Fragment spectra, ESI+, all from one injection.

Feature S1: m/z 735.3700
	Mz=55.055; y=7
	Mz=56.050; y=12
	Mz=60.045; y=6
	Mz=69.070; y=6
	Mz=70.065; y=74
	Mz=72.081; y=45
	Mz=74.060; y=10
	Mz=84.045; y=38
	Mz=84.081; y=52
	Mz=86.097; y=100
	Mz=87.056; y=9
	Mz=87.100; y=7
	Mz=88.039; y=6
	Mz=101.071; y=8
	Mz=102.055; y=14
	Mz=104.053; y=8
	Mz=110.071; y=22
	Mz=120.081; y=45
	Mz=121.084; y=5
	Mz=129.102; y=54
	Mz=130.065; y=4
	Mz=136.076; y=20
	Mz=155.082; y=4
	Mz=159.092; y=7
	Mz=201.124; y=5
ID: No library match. Ranked ion formulas (unconfirmed): C37H55N2O13+, score 0.12. Fragments with one fitting formula: 159.092 C10H11N2+, 136.076 C8H10NO+, 120.081 C8H10N+, 110.071 C5H8N3+, 102.055 C4H8NO2+, 101.071 C4H9N2O+, 88.039 C3H6NO2+, 87.056 C3H7N2O+, 86.097 C5H12N+, 84.081 C5H10N+, 84.045 C4H6NO+, 74.060 C3H8NO+, 72.081 C4H10N+, 70.065 C4H8N+, 69.070 C5H9+, 60.045 C2H6NO+, 56.050 C3H6N+, 55.055 C4H7+. RT = 247 s

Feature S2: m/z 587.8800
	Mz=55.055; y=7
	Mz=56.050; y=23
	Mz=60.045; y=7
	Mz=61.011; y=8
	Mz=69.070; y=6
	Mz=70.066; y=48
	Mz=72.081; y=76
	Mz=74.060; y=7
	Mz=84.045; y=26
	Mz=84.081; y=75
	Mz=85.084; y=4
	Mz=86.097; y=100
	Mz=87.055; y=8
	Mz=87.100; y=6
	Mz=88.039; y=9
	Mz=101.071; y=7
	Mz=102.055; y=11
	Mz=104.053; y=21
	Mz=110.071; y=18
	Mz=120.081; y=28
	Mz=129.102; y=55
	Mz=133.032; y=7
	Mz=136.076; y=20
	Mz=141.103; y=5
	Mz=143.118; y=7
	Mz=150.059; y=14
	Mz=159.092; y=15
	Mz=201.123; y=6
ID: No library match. No confident formula. Fragments with one fitting formula: 159.092 C10H11N2+, 143.118 C7H15N2O+, 136.076 C8H10NO+, 120.081 C8H10N+, 110.071 C5H8N3+, 102.055 C4H8NO2+, 101.071 C4H9N2O+, 88.039 C3H6NO2+, 87.055 C3H7N2O+, 86.097 C5H12N+, 84.081 C5H10N+, 84.045 C4H6NO+, 74.060 C3H8NO+, 72.081 C4H10N+, 70.066 C4H8N+, 69.070 C5H9+, 60.045 C2H6NO+, 56.050 C3H6N+, 55.055 C4H7+. RT = 219 s

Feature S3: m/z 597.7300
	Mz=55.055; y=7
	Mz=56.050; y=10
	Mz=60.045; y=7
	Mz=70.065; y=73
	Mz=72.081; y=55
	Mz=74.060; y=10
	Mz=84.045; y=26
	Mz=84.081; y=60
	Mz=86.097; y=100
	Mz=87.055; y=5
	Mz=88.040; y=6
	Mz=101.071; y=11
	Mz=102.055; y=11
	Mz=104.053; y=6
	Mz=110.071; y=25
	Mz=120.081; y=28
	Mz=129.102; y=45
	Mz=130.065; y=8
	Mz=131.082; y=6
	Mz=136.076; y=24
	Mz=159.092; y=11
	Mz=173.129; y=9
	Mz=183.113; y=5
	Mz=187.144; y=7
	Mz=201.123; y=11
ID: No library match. No confident formula. Fragments with one fitting formula: 173.129 C8H17N2O2+, 159.092 C10H11N2+, 136.076 C8H10NO+, 131.082 C5H11N2O2+, 130.065 C9H8N+, 120.081 C8H10N+, 110.071 C5H8N3+, 102.055 C4H8NO2+, 101.071 C4H9N2O+, 88.040 C3H6NO2+, 87.055 C3H7N2O+, 86.097 C5H12N+, 84.081 C5H10N+, 84.045 C4H6NO+, 74.060 C3H8NO+, 72.081 C4H10N+, 70.065 C4H8N+, 60.045 C2H6NO+, 56.050 C3H6N+, 55.055 C4H7+. RT = 214 s

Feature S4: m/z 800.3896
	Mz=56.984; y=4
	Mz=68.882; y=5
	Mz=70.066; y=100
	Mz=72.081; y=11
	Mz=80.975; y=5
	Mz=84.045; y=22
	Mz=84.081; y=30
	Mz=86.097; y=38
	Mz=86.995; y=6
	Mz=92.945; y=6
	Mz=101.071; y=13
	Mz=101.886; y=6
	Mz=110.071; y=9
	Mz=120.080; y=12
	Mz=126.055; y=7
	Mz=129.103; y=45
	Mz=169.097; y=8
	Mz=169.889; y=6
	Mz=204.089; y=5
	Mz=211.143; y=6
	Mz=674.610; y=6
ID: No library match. No confident formula. Fragments with one fitting formula: 126.055 C6H8NO2+, 120.080 C8H10N+, 110.071 C5H8N3+, 101.071 C4H9N2O+, 86.097 C5H12N+, 84.081 C5H10N+, 84.045 C4H6NO+, 72.081 C4H10N+, 70.066 C4H8N+. RT = 168 s

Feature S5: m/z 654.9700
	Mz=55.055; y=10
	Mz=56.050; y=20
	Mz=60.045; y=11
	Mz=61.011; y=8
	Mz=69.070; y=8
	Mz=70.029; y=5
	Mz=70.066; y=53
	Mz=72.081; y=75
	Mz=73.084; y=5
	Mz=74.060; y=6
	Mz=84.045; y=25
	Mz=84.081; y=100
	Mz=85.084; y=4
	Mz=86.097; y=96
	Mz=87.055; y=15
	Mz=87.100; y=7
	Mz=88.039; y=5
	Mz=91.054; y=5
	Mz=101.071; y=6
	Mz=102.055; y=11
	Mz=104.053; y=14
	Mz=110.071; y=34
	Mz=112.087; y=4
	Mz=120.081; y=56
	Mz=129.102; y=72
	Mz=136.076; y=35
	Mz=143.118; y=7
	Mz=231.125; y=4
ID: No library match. No confident formula. Fragments with one fitting formula: 143.118 C7H15N2O+, 136.076 C8H10NO+, 120.081 C8H10N+, 110.071 C5H8N3+, 102.055 C4H8NO2+, 101.071 C4H9N2O+, 87.055 C3H7N2O+, 86.097 C5H12N+, 84.081 C5H10N+, 84.045 C4H6NO+, 74.060 C3H8NO+, 72.081 C4H10N+, 70.066 C4H8N+, 69.070 C5H9+, 60.045 C2H6NO+, 56.050 C3H6N+, 55.055 C4H7+. RT = 258 s

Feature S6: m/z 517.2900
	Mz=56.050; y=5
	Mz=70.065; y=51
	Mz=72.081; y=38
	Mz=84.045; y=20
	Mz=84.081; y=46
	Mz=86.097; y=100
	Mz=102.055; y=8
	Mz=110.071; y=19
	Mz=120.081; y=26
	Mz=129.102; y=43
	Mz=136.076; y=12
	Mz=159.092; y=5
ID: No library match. Ranked ion formulas (unconfirmed): C28H41N2O7+, score 0.15. Fragments with one fitting formula: 136.076 C8H10NO+, 120.081 C8H10N+, 110.071 C5H8N3+, 102.055 C4H8NO2+, 86.097 C5H12N+, 84.081 C5H10N+, 84.045 C4H6NO+, 72.081 C4H10N+, 70.065 C4H8N+. RT = 216 s

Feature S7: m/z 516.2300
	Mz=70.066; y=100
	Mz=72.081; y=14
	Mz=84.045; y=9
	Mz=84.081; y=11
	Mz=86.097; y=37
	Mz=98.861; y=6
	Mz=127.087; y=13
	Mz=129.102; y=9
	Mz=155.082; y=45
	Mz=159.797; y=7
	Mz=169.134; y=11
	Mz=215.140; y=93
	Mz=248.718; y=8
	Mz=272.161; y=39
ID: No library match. Ranked ion formulas (unconfirmed): C21H34N5O10+, score 0.16. Fragments with one fitting formula: 169.134 C9H17N2O+, 155.082 C7H11N2O2+, 127.087 C6H11N2O+, 86.097 C5H12N+, 84.081 C5H10N+, 84.045 C4H6NO+, 72.081 C4H10N+, 70.066 C4H8N+. RT = 51 s

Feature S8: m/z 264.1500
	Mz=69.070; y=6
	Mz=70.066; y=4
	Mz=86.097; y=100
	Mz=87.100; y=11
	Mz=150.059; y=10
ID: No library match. Ranked ion formulas (unconfirmed): C17H18N3+, score 0.88. The first would be C17H17N3 as [M+H]+. Under C17H18N3+: fragment formulas: 86.097 C5H12N+, 70.066 C4H8N+, 69.070 C5H9+. RT = 50 s

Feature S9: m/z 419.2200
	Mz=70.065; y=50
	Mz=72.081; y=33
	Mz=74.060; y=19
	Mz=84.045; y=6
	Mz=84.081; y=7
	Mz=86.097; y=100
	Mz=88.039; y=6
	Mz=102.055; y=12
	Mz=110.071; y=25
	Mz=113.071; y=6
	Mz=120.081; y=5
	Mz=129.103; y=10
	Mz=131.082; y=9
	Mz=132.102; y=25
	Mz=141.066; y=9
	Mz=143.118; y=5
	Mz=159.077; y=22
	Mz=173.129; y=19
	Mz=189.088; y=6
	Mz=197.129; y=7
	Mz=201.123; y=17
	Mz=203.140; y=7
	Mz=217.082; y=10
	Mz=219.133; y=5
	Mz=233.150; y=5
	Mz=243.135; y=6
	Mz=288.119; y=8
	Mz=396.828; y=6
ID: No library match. No confident formula. Fragments with one fitting formula: 159.077 C6H11N2O3+, 143.118 C7H15N2O+, 141.066 C6H9N2O2+, 132.102 C6H14NO2+, 131.082 C5H11N2O2+, 113.071 C5H9N2O+, 110.071 C5H8N3+, 102.055 C4H8NO2+, 88.039 C3H6NO2+, 86.097 C5H12N+, 84.081 C5H10N+, 84.045 C4H6NO+, 74.060 C3H8NO+, 72.081 C4H10N+, 70.065 C4H8N+. RT = 66 s

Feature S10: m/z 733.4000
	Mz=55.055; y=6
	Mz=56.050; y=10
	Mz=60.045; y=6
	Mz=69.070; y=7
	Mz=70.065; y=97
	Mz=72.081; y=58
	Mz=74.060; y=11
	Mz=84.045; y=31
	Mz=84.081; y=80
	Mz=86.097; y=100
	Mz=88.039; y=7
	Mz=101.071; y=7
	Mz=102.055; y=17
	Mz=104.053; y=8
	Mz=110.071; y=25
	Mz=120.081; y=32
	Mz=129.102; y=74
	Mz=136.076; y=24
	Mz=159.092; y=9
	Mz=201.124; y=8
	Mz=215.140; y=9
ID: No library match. No confident formula. Fragments with one fitting formula: 159.092 C10H11N2+, 136.076 C8H10NO+, 120.081 C8H10N+, 110.071 C5H8N3+, 102.055 C4H8NO2+, 101.071 C4H9N2O+, 88.039 C3H6NO2+, 86.097 C5H12N+, 84.081 C5H10N+, 84.045 C4H6NO+, 74.060 C3H8NO+, 72.081 C4H10N+, 70.065 C4H8N+, 69.070 C5H9+, 60.045 C2H6NO+, 56.050 C3H6N+, 55.055 C4H7+. RT = 217 s

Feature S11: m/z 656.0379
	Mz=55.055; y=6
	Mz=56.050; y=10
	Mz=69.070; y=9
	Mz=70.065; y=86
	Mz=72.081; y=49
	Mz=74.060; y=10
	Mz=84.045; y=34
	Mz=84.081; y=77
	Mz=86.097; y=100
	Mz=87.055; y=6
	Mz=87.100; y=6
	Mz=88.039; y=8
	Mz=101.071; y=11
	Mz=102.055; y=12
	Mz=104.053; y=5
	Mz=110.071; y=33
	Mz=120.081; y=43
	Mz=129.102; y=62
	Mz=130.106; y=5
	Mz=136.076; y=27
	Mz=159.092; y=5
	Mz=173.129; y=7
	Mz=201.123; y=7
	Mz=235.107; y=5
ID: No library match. No confident formula. Fragments with one fitting formula: 173.129 C8H17N2O2+, 159.092 C10H11N2+, 136.076 C8H10NO+, 120.081 C8H10N+, 110.071 C5H8N3+, 102.055 C4H8NO2+, 101.071 C4H9N2O+, 88.039 C3H6NO2+, 87.055 C3H7N2O+, 86.097 C5H12N+, 84.081 C5H10N+, 84.045 C4H6NO+, 74.060 C3H8NO+, 72.081 C4H10N+, 70.065 C4H8N+, 69.070 C5H9+, 56.050 C3H6N+, 55.055 C4H7+. RT = 215 s

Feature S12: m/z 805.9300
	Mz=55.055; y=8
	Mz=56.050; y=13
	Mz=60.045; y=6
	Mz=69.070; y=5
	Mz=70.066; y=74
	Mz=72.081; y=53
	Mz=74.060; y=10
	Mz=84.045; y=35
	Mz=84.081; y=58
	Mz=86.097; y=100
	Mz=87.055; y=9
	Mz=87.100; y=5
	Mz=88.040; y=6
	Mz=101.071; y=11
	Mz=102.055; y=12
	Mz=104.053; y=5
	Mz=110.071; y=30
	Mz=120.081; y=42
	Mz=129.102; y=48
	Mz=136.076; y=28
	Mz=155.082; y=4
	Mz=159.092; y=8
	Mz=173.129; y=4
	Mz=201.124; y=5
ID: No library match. No confident formula. Fragments with one fitting formula: 159.092 C10H11N2+, 136.076 C8H10NO+, 120.081 C8H10N+, 110.071 C5H8N3+, 102.055 C4H8NO2+, 101.071 C4H9N2O+, 88.040 C3H6NO2+, 87.055 C3H7N2O+, 86.097 C5H12N+, 84.081 C5H10N+, 84.045 C4H6NO+, 74.060 C3H8NO+, 72.081 C4H10N+, 70.066 C4H8N+, 69.070 C5H9+, 60.045 C2H6NO+, 56.050 C3H6N+, 55.055 C4H7+. RT = 258 s

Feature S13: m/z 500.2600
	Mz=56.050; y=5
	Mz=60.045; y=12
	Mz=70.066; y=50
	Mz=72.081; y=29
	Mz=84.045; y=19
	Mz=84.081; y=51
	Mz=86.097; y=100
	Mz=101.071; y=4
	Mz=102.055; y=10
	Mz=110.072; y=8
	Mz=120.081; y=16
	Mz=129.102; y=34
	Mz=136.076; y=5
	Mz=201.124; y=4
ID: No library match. Ranked ion formulas (unconfirmed): C23H38N3O9+, score 0.11. Fragments with one fitting formula: 120.081 C8H10N+, 102.055 C4H8NO2+, 86.097 C5H12N+, 84.081 C5H10N+, 84.045 C4H6NO+, 72.081 C4H10N+, 70.066 C4H8N+, 60.045 C2H6NO+. RT = 212 s

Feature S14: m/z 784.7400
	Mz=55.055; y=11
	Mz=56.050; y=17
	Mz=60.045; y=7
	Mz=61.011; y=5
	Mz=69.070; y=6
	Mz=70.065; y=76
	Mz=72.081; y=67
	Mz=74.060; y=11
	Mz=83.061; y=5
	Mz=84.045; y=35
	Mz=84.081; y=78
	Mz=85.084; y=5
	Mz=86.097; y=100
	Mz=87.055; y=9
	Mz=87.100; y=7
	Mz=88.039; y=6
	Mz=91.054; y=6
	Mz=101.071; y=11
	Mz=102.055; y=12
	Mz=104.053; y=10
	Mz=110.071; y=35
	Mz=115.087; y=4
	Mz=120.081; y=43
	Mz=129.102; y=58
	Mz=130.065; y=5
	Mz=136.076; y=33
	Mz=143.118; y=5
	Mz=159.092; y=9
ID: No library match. No confident formula. Fragments with one fitting formula: 159.092 C10H11N2+, 143.118 C7H15N2O+, 136.076 C8H10NO+, 120.081 C8H10N+, 110.071 C5H8N3+, 102.055 C4H8NO2+, 101.071 C4H9N2O+, 91.054 C7H7+, 88.039 C3H6NO2+, 87.055 C3H7N2O+, 86.097 C5H12N+, 84.081 C5H10N+, 84.045 C4H6NO+, 74.060 C3H8NO+, 72.081 C4H10N+, 70.065 C4H8N+, 69.070 C5H9+, 60.045 C2H6NO+, 56.050 C3H6N+, 55.055 C4H7+. RT = 256 s

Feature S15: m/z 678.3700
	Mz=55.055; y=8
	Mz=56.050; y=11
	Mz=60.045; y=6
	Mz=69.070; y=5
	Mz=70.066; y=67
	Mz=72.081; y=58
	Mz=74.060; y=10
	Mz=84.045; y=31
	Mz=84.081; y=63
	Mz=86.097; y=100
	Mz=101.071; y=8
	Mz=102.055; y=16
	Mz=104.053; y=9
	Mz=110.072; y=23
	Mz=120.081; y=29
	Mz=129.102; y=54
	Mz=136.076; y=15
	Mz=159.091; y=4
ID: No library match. No confident formula. Fragments with one fitting formula: 136.076 C8H10NO+, 120.081 C8H10N+, 110.072 C5H8N3+, 102.055 C4H8NO2+, 101.071 C4H9N2O+, 86.097 C5H12N+, 84.081 C5H10N+, 84.045 C4H6NO+, 74.060 C3H8NO+, 72.081 C4H10N+, 70.066 C4H8N+, 69.070 C5H9+, 60.045 C2H6NO+, 56.050 C3H6N+, 55.055 C4H7+. RT = 222 s

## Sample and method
Organism or sample type: Mus musculus
Acquired on: Q Exactive
Preparation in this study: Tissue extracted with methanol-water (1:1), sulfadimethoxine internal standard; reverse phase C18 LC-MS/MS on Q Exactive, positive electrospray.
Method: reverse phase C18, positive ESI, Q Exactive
Extract: methanol-water (1:1)
Dataset: ABX 3D Mouse Plates 1-16
Tags: 3DMouse
